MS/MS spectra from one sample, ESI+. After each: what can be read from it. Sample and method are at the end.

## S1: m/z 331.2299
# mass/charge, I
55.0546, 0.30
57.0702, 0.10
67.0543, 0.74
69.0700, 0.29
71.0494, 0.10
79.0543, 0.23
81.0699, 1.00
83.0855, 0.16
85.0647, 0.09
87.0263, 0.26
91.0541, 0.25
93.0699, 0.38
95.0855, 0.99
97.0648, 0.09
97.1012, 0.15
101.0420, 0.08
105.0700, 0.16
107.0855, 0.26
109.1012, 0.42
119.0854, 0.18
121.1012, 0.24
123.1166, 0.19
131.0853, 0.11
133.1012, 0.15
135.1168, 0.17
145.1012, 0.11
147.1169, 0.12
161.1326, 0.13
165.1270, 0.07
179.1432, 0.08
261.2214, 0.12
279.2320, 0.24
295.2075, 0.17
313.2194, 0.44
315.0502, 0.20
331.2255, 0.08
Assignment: Precursor loses H2O to 313.2194. Ranked ion formulas (unconfirmed): C18H35O3S+ 0.70. Assuming C18H35O3S+: peaks explained: 313.2194 C18H33O2S+, 279.2320 C18H31O2+, 261.2214 C18H29O+, 179.1432 C12H19O+, 165.1270 C11H17O+, 161.1326 C12H17+, 147.1169 C11H15+, 145.1012 C11H13+, 135.1168 C10H15+, 133.1012 C10H13+, 131.0853 C10H11+, 123.1166 C9H15+, 121.1012 C9H13+, 119.0854 C9H11+, 109.1012 C8H13+, 107.0855 C8H11+, 105.0700 C8H9+, 101.0420 C5H9S+, 97.1012 C7H13+, 97.0648 C6H9O+, 95.0855 C7H11+, 93.0699 C7H9+, 91.0541 C7H7+, 87.0263 C4H7S+, 85.0647 C5H9O+, 83.0855 C6H11+, 81.0699 C6H9+, 79.0543 C6H7+, 71.0494 C4H7O+, 69.0700 C5H9+, 67.0543 C5H7+, 57.0702 C4H9+, 55.0546 C4H7+. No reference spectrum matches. Elutes at 2.9 min.

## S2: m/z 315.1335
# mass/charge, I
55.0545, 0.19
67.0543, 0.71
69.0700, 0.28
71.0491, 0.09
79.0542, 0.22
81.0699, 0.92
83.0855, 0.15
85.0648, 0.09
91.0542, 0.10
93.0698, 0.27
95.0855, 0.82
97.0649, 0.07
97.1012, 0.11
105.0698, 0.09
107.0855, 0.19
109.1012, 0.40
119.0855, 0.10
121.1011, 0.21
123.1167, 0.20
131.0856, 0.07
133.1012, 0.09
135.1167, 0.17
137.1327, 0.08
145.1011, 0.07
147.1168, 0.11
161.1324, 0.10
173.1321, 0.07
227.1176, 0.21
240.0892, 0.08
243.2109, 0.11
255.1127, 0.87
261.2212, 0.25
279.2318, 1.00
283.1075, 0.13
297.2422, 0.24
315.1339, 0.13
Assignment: Likely formula C17H18N2O4 ([M+H]+, ion C17H19N2O4+). Elutes at 2.9 min.
Structure candidates for C17H18N2O4 [M+H]+, most likely first: DMCM, CCc1c(C(=O)OC)ncc2[nH]c3cc(OC)c(OC)cc3c12 0.11 | COCC(=O)N1CCCc2ccc(NC(=O)c3ccco3)cc21 0.04 | other 0.85
Fragment ions: 55.0545 C4H7+ | 67.0543 C5H7+ | 69.0700 C5H9+ | 71.0491 C4H7O+ | 79.0542 C6H7+ | 81.0699 C6H9+ | 83.0855 C6H11+ | 85.0648 C5H9O+ | 91.0542 C7H7+ | 93.0698 C7H9+ | 95.0855 C7H11+ | 97.0649 C6H9O+ | 97.1012 C7H13+ | 105.0698 C8H9+ | 107.0855 C8H11+ | 109.1012 C8H13+ | 119.0855 C9H11+ | 121.1011 C9H13+ | 123.1167 C9H15+ | 131.0856 C10H11+ | 133.1012 C10H13+ | 135.1167 C10H15+ | 145.1011 C11H13+ | 147.1168 C11H15+ | 173.1321 C13H17+ | 227.1176 C14H15N2O+ (C3H4O3 lost) | 255.1127 C15H15N2O2+ (C2H4O2 lost) | 283.1075 C16H15N2O3+ (CH4O lost) | 315.1339 precursor

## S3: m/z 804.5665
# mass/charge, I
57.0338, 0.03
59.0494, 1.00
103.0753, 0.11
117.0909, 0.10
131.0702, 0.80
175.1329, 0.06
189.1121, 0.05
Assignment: Tentative composition C39H82NO15+. Elutes at 3.0 min.
Structure candidates for C39H78O15 [M+NH4]+, most likely first: CC(O)COC(C)COC(C)COC(C)COC(C)COC(C)COC(C)COC(C)COC(C)COC(C)COC(C)COC(C)COC(C)C(=O)O (in silico) 0.11 | CC(O)COC(C)COC(C)COC(C)COC(C)COC(C)COC(C)COC(C)COC(C)COC(C)COC(C)COC(C)COCCC(=O)O 0.06 | other 0.83
Fragment ions: 59.0494 C3H7O+ | 103.0753 C5H11O2+ | 117.0909 C6H13O2+ | 131.0702 C6H11O3+ | 175.1329 C9H19O3+ | 189.1121 C9H17O4+

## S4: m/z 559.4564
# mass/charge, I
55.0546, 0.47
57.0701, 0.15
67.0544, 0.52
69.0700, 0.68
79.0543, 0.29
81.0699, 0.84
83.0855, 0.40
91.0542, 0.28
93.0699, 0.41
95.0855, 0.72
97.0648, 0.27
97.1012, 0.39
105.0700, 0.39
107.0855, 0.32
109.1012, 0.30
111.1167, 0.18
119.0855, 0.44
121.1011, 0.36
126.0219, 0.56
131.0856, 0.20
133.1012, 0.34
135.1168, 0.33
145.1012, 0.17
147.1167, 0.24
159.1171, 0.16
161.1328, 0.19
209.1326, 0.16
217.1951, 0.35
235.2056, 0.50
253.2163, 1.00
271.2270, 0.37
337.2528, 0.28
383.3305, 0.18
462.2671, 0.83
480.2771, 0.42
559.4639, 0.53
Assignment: Fragments with one fitting formula: 161.1328 C12H17+, 159.1171 C12H15+, 147.1167 C11H15+, 145.1012 C11H13+, 135.1168 C10H15+, 133.1012 C10H13+, 131.0856 C10H11+, 121.1011 C9H13+, 119.0855 C9H11+, 111.1167 C8H15+, 109.1012 C8H13+, 107.0855 C8H11+, 105.0700 C8H9+, 97.1012 C7H13+, 97.0648 C6H9O+, 95.0855 C7H11+, 93.0699 C7H9+, 91.0542 C7H7+, 83.0855 C6H11+, 81.0699 C6H9+, 79.0543 C6H7+, 69.0700 C5H9+, 67.0544 C5H7+, 57.0701 C4H9+, 55.0546 C4H7+. No formula scored well. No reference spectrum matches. Elutes at 3.0 min.

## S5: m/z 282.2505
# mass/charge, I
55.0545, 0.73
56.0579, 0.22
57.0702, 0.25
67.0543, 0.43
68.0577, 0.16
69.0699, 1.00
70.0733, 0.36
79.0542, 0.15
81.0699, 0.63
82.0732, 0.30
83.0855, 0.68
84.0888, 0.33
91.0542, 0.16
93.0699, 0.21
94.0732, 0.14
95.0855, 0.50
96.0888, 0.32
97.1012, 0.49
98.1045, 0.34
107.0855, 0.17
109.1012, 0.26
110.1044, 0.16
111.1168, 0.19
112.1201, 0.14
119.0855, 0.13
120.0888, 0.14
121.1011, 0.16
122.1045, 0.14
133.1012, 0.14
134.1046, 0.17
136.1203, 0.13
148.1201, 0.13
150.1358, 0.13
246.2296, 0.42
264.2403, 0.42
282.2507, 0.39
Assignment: Precursor loses H2O to 264.2403, 2 H2O to 246.2296. Fragments with one fitting formula: 81.0699 C6H9+, 79.0542 C6H7+, 69.0699 C5H9+, 67.0543 C5H7+, 57.0702 C4H9+, 55.0545 C4H7+. No formula scored well. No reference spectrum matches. Elutes at 3.0 min.

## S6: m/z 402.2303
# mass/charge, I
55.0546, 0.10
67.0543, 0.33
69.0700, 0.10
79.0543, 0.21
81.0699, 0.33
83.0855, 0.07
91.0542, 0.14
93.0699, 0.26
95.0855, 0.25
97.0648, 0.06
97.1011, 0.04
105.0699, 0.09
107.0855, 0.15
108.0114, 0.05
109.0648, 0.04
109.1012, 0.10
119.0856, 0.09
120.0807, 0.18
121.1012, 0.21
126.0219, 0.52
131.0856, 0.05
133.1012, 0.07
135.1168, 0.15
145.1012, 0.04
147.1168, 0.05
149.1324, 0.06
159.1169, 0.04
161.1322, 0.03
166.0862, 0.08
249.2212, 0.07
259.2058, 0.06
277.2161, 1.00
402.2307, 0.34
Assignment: Tentatively the lipid FA 18:3;O amide of taurine (C20H35NO5S, [M+H]+). Elutes at 3.0 min.
Fragment ions: 55.0546 C4H7+ | 67.0543 C5H7+ | 69.0700 C5H9+ | 79.0543 C6H7+ | 81.0699 C6H9+ | 83.0855 C6H11+ | 91.0542 C7H7+ | 93.0699 C7H9+ | 95.0855 C7H11+ | 97.0648 C6H9O+ | 105.0699 C8H9+ | 107.0855 C8H11+ | 108.0114 C2H6NO2S+ | 109.1012 C8H13+ | 119.0856 C9H11+ | 120.0807 C8H10N+ | 121.1012 C9H13+ | 126.0219 C2H8NO3S+ | 131.0856 C10H11+ | 133.1012 C10H13+ | 135.1168 C10H15+ | 145.1012 C11H13+ | 147.1168 C11H15+ | 149.1324 C11H17+ | 159.1169 C12H15+ | 166.0862 C9H12NO2+ | 249.2212 C17H29O+ | 259.2058 C18H27O+ | 277.2161 C18H29O2+ | 402.2307 precursor

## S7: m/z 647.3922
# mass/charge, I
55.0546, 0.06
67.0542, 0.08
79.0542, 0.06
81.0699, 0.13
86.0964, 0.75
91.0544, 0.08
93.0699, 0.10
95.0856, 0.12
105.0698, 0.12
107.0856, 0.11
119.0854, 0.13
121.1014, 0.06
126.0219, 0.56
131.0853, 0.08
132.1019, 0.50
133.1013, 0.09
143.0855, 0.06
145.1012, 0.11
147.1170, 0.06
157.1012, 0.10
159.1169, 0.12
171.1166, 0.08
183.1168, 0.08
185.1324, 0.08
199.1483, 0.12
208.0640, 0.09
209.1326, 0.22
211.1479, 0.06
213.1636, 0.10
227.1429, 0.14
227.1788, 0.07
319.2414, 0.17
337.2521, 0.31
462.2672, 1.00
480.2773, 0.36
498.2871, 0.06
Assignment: Fragments with one fitting formula: 171.1166 C13H15+, 159.1169 C12H15+, 157.1012 C12H13+, 147.1170 C11H15+, 145.1012 C11H13+, 143.0855 C11H11+, 133.1013 C10H13+, 132.1019 C6H14NO2+, 131.0853 C10H11+, 121.1014 C9H13+, 119.0854 C9H11+, 107.0856 C8H11+, 105.0698 C8H9+, 95.0856 C7H11+, 93.0699 C7H9+, 91.0544 C7H7+, 86.0964 C5H12N+, 81.0699 C6H9+, 79.0542 C6H7+, 67.0542 C5H7+, 55.0546 C4H7+. No formula scored well. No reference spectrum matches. Elutes at 3.0 min.

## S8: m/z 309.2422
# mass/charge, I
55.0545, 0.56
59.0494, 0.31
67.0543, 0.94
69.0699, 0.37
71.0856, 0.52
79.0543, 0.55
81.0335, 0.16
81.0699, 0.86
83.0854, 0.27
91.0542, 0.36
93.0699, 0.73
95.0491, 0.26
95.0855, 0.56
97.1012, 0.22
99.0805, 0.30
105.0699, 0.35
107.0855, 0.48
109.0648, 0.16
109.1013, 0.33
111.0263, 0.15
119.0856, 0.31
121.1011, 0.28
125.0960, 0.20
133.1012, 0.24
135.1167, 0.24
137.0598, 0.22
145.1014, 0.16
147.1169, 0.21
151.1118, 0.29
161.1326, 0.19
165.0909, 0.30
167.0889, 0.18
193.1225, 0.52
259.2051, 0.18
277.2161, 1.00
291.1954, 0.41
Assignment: Tentatively the lipid FA 18:3;O methyl ester (C19H32O3, [M+H]+). Elutes at 3.1 min.
Fragment ions: 55.0545 C4H7+ | 59.0494 C3H7O+ | 67.0543 C5H7+ | 69.0699 C5H9+ | 71.0856 C5H11+ | 79.0543 C6H7+ | 81.0335 C5H5O+ | 81.0699 C6H9+ | 83.0854 C6H11+ | 91.0542 C7H7+ | 93.0699 C7H9+ | 95.0491 C6H7O+ | 95.0855 C7H11+ | 97.1012 C7H13+ | 99.0805 C6H11O+ | 105.0699 C8H9+ | 107.0855 C8H11+ | 109.0648 C7H9O+ | 109.1013 C8H13+ | 119.0856 C9H11+ | 121.1011 C9H13+ | 125.0960 C8H13O+ | 133.1012 C10H13+ | 135.1167 C10H15+ | 137.0598 C8H9O2+ | 145.1014 C11H13+ | 147.1169 C11H15+ | 151.1118 C10H15O+ | 161.1326 C12H17+ | 165.0909 C10H13O2+ | 193.1225 C12H17O2+ | 259.2051 C18H27O+ (CH6O2 lost) | 277.2161 C18H29O2+ (CH4O lost)

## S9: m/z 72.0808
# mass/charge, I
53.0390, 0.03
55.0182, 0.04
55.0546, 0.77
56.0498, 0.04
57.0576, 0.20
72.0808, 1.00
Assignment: The ion is C4H10N+. Elutes at 3.1 min.
Fragment ions: 55.0546 C4H7+ (NH3 lost) | 56.0498 C3H6N+ (CH4 lost) | 72.0808 precursor

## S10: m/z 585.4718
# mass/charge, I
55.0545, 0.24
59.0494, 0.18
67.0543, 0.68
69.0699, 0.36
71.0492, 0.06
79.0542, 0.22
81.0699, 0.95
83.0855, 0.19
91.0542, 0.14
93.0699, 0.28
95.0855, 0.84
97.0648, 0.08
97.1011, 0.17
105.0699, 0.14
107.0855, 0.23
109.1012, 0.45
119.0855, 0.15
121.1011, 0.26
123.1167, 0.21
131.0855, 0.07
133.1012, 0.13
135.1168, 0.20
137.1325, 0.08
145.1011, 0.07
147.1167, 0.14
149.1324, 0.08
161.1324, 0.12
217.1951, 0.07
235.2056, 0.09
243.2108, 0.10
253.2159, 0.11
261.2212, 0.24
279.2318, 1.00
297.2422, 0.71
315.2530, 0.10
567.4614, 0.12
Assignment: Tentative composition C34H65O7+. Elutes at 3.1 min.
Fragment ions: 55.0545 C4H7+ | 59.0494 C3H7O+ | 67.0543 C5H7+ | 69.0699 C5H9+ | 71.0492 C4H7O+ | 79.0542 C6H7+ | 81.0699 C6H9+ | 83.0855 C6H11+ | 91.0542 C7H7+ | 93.0699 C7H9+ | 95.0855 C7H11+ | 97.0648 C6H9O+ | 97.1011 C7H13+ | 105.0699 C8H9+ | 107.0855 C8H11+ | 109.1012 C8H13+ | 119.0855 C9H11+ | 121.1011 C9H13+ | 123.1167 C9H15+ | 131.0855 C10H11+ | 133.1012 C10H13+ | 135.1168 C10H15+ | 137.1325 C10H17+ | 145.1011 C11H13+ | 147.1167 C11H15+ | 149.1324 C11H17+ | 161.1324 C12H17+ | 217.1951 C16H25+ | 235.2056 C16H27O+ | 243.2108 C18H27+ | 253.2159 C16H29O2+ | 261.2212 C18H29O+ | 279.2318 C18H31O2+ | 297.2422 C18H33O3+ | 315.2530 C18H35O4+ | 567.4614 C34H63O6+ (H2O lost)

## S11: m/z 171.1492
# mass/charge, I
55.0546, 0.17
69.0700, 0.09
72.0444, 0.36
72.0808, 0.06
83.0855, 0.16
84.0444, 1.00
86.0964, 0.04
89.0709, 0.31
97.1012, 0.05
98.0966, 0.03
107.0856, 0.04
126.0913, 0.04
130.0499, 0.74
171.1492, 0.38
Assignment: Likely formula C9H18N2O ([M+H]+, ion C9H19N2O+). Elutes at 3.1 min.
Fragment ions: 55.0546 C4H7+ | 69.0700 C5H9+ | 72.0444 C3H6NO+ (C6H13N lost) | 72.0808 C4H10N+ (C5H9NO lost) | 83.0855 C6H11+ (C3H8N2O lost) | 84.0444 C4H6NO+ (C5H13N lost) | 89.0709 C3H9N2O+ (C6H10 lost) | 97.1012 C7H13+ (C2H6N2O lost) | 107.0856 C8H11+ (CH8N2O lost) | 171.1492 precursor

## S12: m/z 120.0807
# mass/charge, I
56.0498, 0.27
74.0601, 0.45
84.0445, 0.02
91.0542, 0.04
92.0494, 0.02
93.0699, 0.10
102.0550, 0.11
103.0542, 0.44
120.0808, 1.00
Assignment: The ion is C8H10N+. May be an in-source fragment. Elutes at 3.1 min.
Fragment ions: 56.0498 C3H6N+ (C5H4 lost) | 91.0542 C7H7+ (CH3N lost) | 92.0494 C6H6N+ (C2H4 lost) | 93.0699 C7H9+ (HCN lost) | 103.0542 C8H7+ (NH3 lost) | 120.0808 precursor

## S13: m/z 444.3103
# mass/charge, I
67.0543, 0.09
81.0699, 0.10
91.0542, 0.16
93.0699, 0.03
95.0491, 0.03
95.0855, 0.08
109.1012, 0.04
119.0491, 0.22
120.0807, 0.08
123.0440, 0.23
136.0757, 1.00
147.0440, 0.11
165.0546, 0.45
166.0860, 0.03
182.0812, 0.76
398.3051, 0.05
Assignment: Tentatively the lipid FA 18:2 amide of tyrosine (C27H41NO4, [M+H]+). Elutes at 3.1 min.
Fragment ions: 67.0543 C5H7+ | 81.0699 C6H9+ | 91.0542 C7H7+ | 95.0855 C7H11+ | 119.0491 C8H7O+ | 120.0807 C8H10N+ | 123.0440 C7H7O2+ | 136.0757 C8H10NO+ | 147.0440 C9H7O2+ | 165.0546 C9H9O3+ | 182.0812 C9H12NO3+ | 398.3051 C26H40NO2+ (CH2O2 lost)

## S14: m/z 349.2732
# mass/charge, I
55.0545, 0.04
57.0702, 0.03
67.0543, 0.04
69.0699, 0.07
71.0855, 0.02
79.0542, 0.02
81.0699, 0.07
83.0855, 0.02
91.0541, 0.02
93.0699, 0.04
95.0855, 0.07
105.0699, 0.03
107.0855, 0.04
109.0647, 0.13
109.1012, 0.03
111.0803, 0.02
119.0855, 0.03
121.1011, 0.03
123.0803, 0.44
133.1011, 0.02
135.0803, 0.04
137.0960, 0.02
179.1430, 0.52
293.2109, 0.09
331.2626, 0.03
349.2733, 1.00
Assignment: [M+H]+ of C22H36O3; a weak lead is 12,15-Epoxy-13,14-dimethyleicosa-10,12,14-trienoic acid, CCCCCc1oc(C=CCCCCCCCCC(=O)O)c(C)c1C or something close to it. Elutes at 3.1 min.
Structure candidates for C22H36O3 [M+H]+, most likely first: 12,15-Epoxy-13,14-dimethyleicosa-10,12,14-trienoic acid, CCCCCc1oc(C=CCCCCCCCCC(=O)O)c(C)c1C 0.55 | other 0.45
Fragment ions: 55.0545 C4H7+ | 57.0702 C4H9+ | 67.0543 C5H7+ | 69.0699 C5H9+ | 79.0542 C6H7+ | 81.0699 C6H9+ | 83.0855 C6H11+ | 93.0699 C7H9+ | 95.0855 C7H11+ | 105.0699 C8H9+ | 107.0855 C8H11+ | 109.0647 C7H9O+ | 109.1012 C8H13+ | 119.0855 C9H11+ | 121.1011 C9H13+ | 123.0803 C8H11O+ | 133.1011 C10H13+ | 135.0803 C9H11O+ | 137.0960 C9H13O+ | 179.1430 C12H19O+ | 293.2109 C18H29O3+ (C4H8 lost) | 331.2626 C22H35O2+ (H2O lost) | 349.2733 precursor

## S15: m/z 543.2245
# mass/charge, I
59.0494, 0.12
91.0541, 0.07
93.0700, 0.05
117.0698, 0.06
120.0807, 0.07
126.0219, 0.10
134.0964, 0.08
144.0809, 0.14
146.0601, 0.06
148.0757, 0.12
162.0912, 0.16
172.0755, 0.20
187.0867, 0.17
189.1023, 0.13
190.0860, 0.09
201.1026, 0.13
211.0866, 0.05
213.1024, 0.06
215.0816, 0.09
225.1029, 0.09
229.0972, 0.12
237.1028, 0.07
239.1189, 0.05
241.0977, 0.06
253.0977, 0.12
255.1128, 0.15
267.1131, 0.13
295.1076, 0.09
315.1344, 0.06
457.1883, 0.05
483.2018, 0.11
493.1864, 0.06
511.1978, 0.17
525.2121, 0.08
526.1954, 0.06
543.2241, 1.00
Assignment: Tentative composition C30H31N4O6+. Elutes at 3.1 min.
Fragment ions: 59.0494 C3H7O+ | 91.0541 C7H7+ | 93.0700 C7H9+ | 117.0698 C9H9+ | 120.0807 C8H10N+ | 134.0964 C9H12N+ | 144.0809 C10H10N+ | 146.0601 C9H8NO+ | 148.0757 C9H10NO+ | 162.0912 C10H12NO+ | 172.0755 C11H10NO+ | 187.0867 C11H11N2O+ | 189.1023 C11H13N2O+ | 190.0860 C11H12NO2+ | 201.1026 C12H13N2O+ | 211.0866 C13H11N2O+ | 213.1024 C13H13N2O+ | 215.0816 C12H11N2O2+ | 225.1029 C14H13N2O+ | 229.0972 C13H13N2O2+ | 237.1028 C15H13N2O+ | 239.1189 C15H15N2O+ | 241.0977 C14H13N2O2+ | 253.0977 C15H13N2O2+ | 255.1128 C15H15N2O2+ | 267.1131 C16H15N2O2+ | 295.1076 C17H15N2O3+ | 315.1344 C17H19N2O4+ | 483.2018 C28H27N4O4+ (C2H4O2 lost) | 493.1864 C29H25N4O4+ (CH6O2 lost) | 511.1978 C29H27N4O5+ (CH4O lost) | 525.2121 C30H29N4O5+ (H2O lost) | 526.1954 C30H28N3O6+ (NH3 lost) | 543.2241 precursor

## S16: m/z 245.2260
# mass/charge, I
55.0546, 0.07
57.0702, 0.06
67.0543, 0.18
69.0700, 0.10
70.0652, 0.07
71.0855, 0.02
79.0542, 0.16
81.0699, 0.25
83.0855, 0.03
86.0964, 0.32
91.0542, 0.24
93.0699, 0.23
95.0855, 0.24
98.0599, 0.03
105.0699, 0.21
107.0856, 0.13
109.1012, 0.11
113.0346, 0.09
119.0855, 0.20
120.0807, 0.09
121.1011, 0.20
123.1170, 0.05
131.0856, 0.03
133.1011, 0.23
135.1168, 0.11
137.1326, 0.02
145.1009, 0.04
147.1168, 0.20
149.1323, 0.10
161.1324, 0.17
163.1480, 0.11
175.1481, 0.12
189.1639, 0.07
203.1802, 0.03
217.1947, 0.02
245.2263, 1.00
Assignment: Precursor loses C4H8 to 189.1639. Fragments with one fitting formula: 163.1480 C12H19+, 161.1324 C12H17+, 149.1323 C11H17+, 147.1168 C11H15+, 145.1009 C11H13+, 137.1326 C10H17+, 135.1168 C10H15+, 133.1011 C10H13+, 131.0856 C10H11+, 123.1170 C9H15+, 121.1011 C9H13+, 119.0855 C9H11+, 109.1012 C8H13+, 107.0856 C8H11+, 105.0699 C8H9+, 95.0855 C7H11+, 93.0699 C7H9+, 91.0542 C7H7+, 83.0855 C6H11+, 81.0699 C6H9+, 79.0542 C6H7+, 71.0855 C5H11+, 69.0700 C5H9+, 67.0543 C5H7+, 57.0702 C4H9+, 55.0546 C4H7+. No formula scored well. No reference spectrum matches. Elutes at 3.1 min.

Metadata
Source: Mus musculus
Mass spectrometer: Q Exactive
Sample metadata: time: 12 days post infection; material: small intestine contents; method: C8 reverse phase, positive mode, Q Exactive ddMS2; treatment: uninfected control
Study: Mice GIMap Small-Intestine Positive
